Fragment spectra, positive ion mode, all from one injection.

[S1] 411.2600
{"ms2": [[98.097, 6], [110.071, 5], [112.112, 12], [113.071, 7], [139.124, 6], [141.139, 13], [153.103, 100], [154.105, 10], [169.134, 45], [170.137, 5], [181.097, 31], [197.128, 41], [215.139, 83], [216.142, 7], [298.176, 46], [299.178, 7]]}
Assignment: Ion C20H35N4O5+, likely [M+H]+ of C20H34N4O5; structure open. Retention 2.9 min.
Peak assignments: 98.097 C6H12N+; 110.071 C5H8N3+; 112.112 C7H14N+; 113.071 C5H9N2O+; 139.124 C8H15N2+; 141.139 C8H17N2+; 153.103 C8H13N2O+; 169.134 C9H17N2O+; 181.097 C9H13N2O2+; 197.128 C10H17N2O2+; 215.139 C10H19N2O3+; 298.176 C14H24N3O4+

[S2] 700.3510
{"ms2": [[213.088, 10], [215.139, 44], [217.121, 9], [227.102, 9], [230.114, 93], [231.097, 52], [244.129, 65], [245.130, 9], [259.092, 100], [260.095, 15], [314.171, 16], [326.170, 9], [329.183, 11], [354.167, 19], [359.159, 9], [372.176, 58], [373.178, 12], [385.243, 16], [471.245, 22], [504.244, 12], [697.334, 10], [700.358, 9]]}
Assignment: Ion C30H50N7O12+, likely [M+H]+ of C30H49N7O12; structure open. Retention 2.7 min.
Structure candidates for C30H49N7O12 [M+H]+, most likely first: CCC(C)C(NC(=O)C(CCC(=O)O)NC(=O)C(N)CCC(=O)O)C(=O)NC(C(=O)N1CCCC1C(=O)NC(CC(N)=O)C(=O)O)C(C)C 0.38; CC(NC(=O)CN)C(=O)NC(CCC(=O)O)C(=O)NC(CCC(=O)O)C(=O)N1CCCC1C(=O)NC(C(=O)NC(C(=O)O)C(C)C)C(C)C 0.04; not listed 0.58
Peak assignments: 215.139 C10H19N2O3+; 700.358 precursor

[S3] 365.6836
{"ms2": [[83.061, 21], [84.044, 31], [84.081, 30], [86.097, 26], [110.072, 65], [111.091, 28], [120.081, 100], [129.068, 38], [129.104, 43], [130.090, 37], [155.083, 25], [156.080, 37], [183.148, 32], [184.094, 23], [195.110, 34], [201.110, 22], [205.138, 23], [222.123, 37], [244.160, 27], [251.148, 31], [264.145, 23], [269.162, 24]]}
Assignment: Small ions: 129.104 C6H13N2O+, 86.097 C5H12N+, 84.081 C5H10N+. No formula scored well. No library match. Retention 3.0 min.

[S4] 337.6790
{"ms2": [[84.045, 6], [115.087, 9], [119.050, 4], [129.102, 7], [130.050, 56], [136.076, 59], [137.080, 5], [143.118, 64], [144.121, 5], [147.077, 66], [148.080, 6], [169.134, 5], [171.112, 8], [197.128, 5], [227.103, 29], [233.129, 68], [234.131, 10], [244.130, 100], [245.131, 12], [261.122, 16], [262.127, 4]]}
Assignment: Small ions: 115.087 C5H11N2O+, 84.045 C4H6NO+. No formula scored well. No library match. Retention 2.7 min.

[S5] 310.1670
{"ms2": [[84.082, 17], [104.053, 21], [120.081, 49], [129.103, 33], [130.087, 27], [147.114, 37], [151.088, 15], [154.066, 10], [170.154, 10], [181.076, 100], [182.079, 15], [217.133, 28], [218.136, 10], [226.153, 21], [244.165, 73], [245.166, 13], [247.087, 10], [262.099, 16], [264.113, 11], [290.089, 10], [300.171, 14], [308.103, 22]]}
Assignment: Small ions: 84.082 C5H10N+. No formula scored well. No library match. Retention 3.0 min.

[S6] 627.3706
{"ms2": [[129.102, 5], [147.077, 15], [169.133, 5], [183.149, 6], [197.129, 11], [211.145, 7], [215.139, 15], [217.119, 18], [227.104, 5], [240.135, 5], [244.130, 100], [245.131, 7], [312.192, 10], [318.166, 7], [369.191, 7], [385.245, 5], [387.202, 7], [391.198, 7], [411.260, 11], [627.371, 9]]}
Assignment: Tentatively CCC(C)C(NC(=O)C1CCCN1C(=O)C(N)C(C)C)C(=O)NC(C(=O)N1CCCC1C(=O)NC(C(=O)O)C(C)O)C(C)O or a related isomer (C29H50N6O9, [M+H]+). Retention 2.7 min.
Structure candidates for C29H50N6O9 [M+H]+, most likely first: CCC(C)C(NC(=O)C1CCCN1C(=O)C(N)C(C)C)C(=O)NC(C(=O)N1CCCC1C(=O)NC(C(=O)O)C(C)O)C(C)O 0.20; not listed 0.80
Peak assignments: 129.102 C6H13N2O+; 147.077 C5H11N2O3+; 169.133 C9H17N2O+; 183.149 C10H19N2O+; 197.129 C10H17N2O2+; 211.145 C11H19N2O2+; 215.139 C10H19N2O3+; 240.135 C11H18N3O3+; 244.130 C10H18N3O4+; 627.371 precursor

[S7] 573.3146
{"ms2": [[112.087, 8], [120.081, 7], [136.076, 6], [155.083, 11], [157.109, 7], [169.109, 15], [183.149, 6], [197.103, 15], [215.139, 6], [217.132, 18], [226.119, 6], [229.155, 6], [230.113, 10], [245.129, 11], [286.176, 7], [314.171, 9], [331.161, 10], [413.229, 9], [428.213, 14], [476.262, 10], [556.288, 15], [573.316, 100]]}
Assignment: Tentatively NC(N)=NCCCC(N)C(=O)NCC(=O)N1CCCC1C(=O)NC(Cc1ccccc1)C(=O)N1CCCC1C(=O)O or a related isomer (C27H40N8O6, [M+H]+). Class: Polypeptides. Retention 2.9 min.
Structure candidates for C27H40N8O6 [M+H]+, most likely first: NC(N)=NCCCC(N)C(=O)NCC(=O)N1CCCC1C(=O)NC(Cc1ccccc1)C(=O)N1CCCC1C(=O)O 0.10; not listed 0.90
Peak assignments: 112.087 C5H10N3+; 120.081 C8H10N+; 136.076 C8H10NO+; 155.083 C7H11N2O2+; 157.109 C6H13N4O+; 169.109 C7H13N4O+; 183.149 C10H19N2O+; 226.119 C10H16N3O3+; 476.262 C22H34N7O5+; 556.288 C27H38N7O6+; 573.316 precursor

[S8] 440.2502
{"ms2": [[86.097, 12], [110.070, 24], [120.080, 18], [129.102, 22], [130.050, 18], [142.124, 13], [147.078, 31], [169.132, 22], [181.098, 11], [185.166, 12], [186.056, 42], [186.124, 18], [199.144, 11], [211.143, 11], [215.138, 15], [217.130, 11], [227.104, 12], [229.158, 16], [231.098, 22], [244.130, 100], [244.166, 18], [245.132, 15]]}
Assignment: Ion C20H34N5O6+, likely [M+H]+ of C20H33N5O6; structure open. Retention 3.1 min.
Peak assignments: 86.097 C5H12N+; 110.070 C5H8N3+; 120.080 C8H10N+; 129.102 C6H13N2O+; 130.050 C5H8NO3+; 142.124 C8H16NO+; 147.078 C5H11N2O3+; 181.098 C9H13N2O2+; 185.166 C10H21N2O+; 186.056 C11H8NO2+; 186.124 C8H16N3O2+; 199.144 C10H19N2O2+; 215.138 C10H19N2O3+; 217.130 C8H17N4O3+; 227.104 C10H15N2O4+; 229.158 C16H21O+; 231.098 C9H15N2O5+; 244.130 C10H18N3O4+; 244.166 C11H22N3O3+

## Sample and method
Source given for the study: environmental samples
Mass spectrometer: maXis
Preparation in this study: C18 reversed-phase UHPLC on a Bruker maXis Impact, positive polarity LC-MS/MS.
Material: bacterial isolate
Setting: cave
Project: Cave Bacteria Metabolic Profiling
Tags: Cave Bacteria
MassIVE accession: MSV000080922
